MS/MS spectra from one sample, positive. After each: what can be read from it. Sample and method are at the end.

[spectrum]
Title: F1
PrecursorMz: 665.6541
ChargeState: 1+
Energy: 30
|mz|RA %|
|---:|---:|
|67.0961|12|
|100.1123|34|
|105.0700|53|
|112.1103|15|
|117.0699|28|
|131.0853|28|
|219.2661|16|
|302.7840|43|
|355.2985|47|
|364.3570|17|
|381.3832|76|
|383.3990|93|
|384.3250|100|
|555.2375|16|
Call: Ion formula probably C42H85N2O3+. The spectrum may be mixed. Eluted at 852 s.

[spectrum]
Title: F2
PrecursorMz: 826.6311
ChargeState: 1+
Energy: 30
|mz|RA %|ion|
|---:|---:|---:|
|62.0876|6||
|82.9677|4||
|85.0480|4||
|100.9292|5||
|184.0731|100|C5H15NO4P+|
|302.7857|14||
|302.8034|6||
|304.8597|5||
|342.1312|6|C12H25NO8P+|
|758.8655|5||
Call: Ion formula probably C47H89NO8P+. Eluted at 853 s.

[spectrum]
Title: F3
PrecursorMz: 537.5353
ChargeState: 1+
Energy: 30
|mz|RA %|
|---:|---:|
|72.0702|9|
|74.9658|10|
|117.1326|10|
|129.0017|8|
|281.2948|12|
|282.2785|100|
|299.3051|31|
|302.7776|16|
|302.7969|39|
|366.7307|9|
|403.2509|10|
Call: Ion formula probably C34H69N2O2+. Eluted at 853 s.

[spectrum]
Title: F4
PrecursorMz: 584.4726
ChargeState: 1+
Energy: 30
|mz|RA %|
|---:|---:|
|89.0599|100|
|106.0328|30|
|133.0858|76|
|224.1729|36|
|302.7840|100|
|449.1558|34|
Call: Ion formula probably C30H66NO9+. Some main peaks are unassigned, so the spectrum may be mixed. Eluted at 853 s.

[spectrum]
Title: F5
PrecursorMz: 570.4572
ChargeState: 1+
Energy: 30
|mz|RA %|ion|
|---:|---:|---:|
|53.0546|25||
|67.9465|24||
|89.0601|100|C4H9O2+|
|133.0859|91|C6H13O3+|
|146.0442|24||
|177.1117|27|C8H17O4+|
|234.0751|28||
|249.1699|23|C12H25O5+|
|302.7835|47||
|302.8031|48||
|403.2618|26||
|428.3797|24||
|485.0507|26||
Call: Ion formula probably C29H64NO9+. This spectrum alone may not be enough to confirm it. Eluted at 854 s.

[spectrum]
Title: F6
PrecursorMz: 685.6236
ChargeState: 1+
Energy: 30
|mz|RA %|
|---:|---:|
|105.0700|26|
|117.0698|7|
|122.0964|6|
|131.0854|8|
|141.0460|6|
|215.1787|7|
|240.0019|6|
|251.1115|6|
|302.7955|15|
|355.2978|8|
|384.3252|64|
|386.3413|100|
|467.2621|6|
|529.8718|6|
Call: Unassigned. Eluted at 854 s.

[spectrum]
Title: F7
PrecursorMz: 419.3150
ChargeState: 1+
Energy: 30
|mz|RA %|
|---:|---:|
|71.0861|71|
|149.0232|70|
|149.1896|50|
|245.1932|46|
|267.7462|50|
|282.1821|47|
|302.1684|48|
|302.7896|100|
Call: Ion formula probably C26H43O4+. Some main peaks are unassigned, so the spectrum may be mixed. Eluted at 855 s.

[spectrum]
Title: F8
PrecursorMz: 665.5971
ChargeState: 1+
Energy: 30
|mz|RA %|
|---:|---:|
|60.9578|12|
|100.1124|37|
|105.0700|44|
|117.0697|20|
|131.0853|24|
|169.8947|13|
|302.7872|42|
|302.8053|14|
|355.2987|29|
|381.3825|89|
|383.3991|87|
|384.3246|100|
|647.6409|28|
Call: Not annotated. Eluted at 855 s.

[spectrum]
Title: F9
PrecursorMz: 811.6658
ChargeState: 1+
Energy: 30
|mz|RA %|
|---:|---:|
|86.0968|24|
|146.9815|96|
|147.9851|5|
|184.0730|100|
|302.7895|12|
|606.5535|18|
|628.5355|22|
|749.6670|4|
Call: Ion formula probably C47H92N2O6P+. A better scan would help confirm this. The spectrum may be mixed. Eluted at 856 s.

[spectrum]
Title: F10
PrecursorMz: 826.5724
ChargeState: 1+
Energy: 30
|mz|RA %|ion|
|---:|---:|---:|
|62.0310|7||
|86.0967|12|C5H12N+|
|162.9552|18|C2H5KO4P+|
|184.0731|100||
|200.8603|4||
|212.2399|26||
|212.2589|6||
|253.7337|5||
|302.7918|11||
|529.3516|5||
|725.2968|6||
Call: Tentatively the lipid PC 36:1 (C44H86NO8P, [M+K]+). Another ion of the same compound would help confirm this. The spectrum may be mixed. Eluted at 857 s.

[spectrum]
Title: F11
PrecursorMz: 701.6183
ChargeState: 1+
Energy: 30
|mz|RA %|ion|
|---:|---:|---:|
|105.0700|8|C8H9+|
|117.0699|4|C9H9+|
|131.0854|7|C10H11+|
|145.1009|4|C11H13+|
|302.7838|6||
|355.2992|11||
|384.3253|100||
|384.3537|4||
|401.3521|18||
Call: Ion formula probably C44H81N2O4+. Eluted at 858 s.
Ranked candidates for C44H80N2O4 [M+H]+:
- CCCCCCC(O)CCCCCCCCCCC(=O)NCc1cccc(CNC(=O)CCCCCCCCCCC(O)CCCCCC)c1 50%
- other 50%

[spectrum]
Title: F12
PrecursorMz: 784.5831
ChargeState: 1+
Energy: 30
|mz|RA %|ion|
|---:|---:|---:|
|83.0858|7|C6H11+|
|86.0968|27|C5H12N+|
|146.9815|100|C2H5NaO4P+|
|184.0731|82||
|259.2456|6||
|292.3636|6||
|302.7932|29||
|356.3770|6||
|420.1325|6||
|516.0375|7||
|579.5345|28||
|598.0943|7||
|601.5143|12||
|703.4343|7||
Call: The ion is C42H84NNaO8P+. Eluted at 858 s.

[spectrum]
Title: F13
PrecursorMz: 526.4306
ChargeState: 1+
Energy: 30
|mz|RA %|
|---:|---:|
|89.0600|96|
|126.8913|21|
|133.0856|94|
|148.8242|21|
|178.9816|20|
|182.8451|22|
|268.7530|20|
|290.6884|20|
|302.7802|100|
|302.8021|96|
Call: Ion formula probably C27H60NO8+. Some main peaks are unassigned, so the spectrum may be mixed. Eluted at 859 s.

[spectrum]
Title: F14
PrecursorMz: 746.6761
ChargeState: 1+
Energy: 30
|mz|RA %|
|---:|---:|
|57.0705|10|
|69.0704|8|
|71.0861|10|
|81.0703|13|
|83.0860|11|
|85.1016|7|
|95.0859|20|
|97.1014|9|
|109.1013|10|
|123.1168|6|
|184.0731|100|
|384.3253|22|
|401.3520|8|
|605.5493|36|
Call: Unassigned. The spectrum may be mixed. Eluted at 859 s.

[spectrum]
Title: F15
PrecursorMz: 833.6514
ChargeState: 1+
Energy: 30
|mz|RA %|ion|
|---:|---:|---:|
|79.9992|12||
|86.0969|19|C5H12N+|
|171.9566|16||
|184.0732|91|C5H15NO4P+|
|302.8000|48||
|398.2141|13||
|650.5804|100||
|702.4379|21||
|758.3584|16||
|801.3304|16||
Call: Ion formula probably C49H90N2O6P+. Eluted at 860 s.

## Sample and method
Instrument: Thermo Q Exactive HF-X Orbitrap
Run type: pooled QC
Method: data-dependent MS2, positive mode
This injection: material: Hep3B Cells; chromatography: Reversed phase; Thermo Accucore C30 (150 x 2.1mm,2.6um)
Dataset: Hep3B PNPLA3 wild type and PNPLA3(I148M) lipidomics
Accession: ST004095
